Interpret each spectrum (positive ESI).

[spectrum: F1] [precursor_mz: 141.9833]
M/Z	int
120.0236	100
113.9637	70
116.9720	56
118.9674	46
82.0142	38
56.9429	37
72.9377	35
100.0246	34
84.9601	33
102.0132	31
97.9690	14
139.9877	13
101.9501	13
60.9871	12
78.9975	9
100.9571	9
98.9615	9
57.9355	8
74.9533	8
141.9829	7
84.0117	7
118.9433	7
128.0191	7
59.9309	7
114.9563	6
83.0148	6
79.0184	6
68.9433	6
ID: Likely inorganic or metal-containing ion. This scan alone may not settle the call. (p = 0.78). Elutes at 212 s.

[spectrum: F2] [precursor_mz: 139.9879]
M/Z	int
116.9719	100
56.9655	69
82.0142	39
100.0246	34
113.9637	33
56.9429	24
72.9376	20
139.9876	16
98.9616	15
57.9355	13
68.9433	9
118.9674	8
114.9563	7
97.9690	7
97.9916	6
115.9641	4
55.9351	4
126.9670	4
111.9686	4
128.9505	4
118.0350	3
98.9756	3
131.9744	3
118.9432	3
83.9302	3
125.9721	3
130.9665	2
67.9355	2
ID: Likely inorganic or metal-containing ion. (p = 0.80). Elutes at 212 s.

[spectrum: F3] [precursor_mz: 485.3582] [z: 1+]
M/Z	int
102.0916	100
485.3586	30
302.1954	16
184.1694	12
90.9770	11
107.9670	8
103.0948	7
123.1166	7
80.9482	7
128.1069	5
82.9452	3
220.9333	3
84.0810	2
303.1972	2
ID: Likely CC1(C)CC(OC(=O)CCC(=O)OC2CC(C)(C)N(CCO)C(C)(C)C2)CC(C)(C)N1CCO (C26H48N2O6, [M+H]+). Likely class: Piperidines. (p = 0.70). Elutes at 212 s.
Possible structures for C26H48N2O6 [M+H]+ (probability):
  CC1(C)CC(OC(=O)CCC(=O)OC2CC(C)(C)N(CCO)C(C)(C)C2)CC(C)(C)N1CCO (0.70)
  CCON1C(C)(C)CC(OC(=O)CCC(=O)OC2CC(C)(C)N(OCC)C(C)(C)C2)CC1(C)C (0.04)
  something else (0.26)
Peaks:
  m/z 485.3586 C26H49N2O6+ (precursor)
  m/z 184.1694 C11H22NO+ (piece *C1CC(C)(C)N(CCO)C(C)(C)C1)
  m/z 128.1069 C7H14NO+
  m/z 123.1166 C9H15+
  m/z 102.0916 C5H12NO+

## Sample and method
Organism: Nelumbo nucifera
MS platform: Q Exactive
Study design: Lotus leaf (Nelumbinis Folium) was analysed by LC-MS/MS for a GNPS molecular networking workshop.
Sample: material: leaf; method: Q Exactive
Title: Workshop molecular network
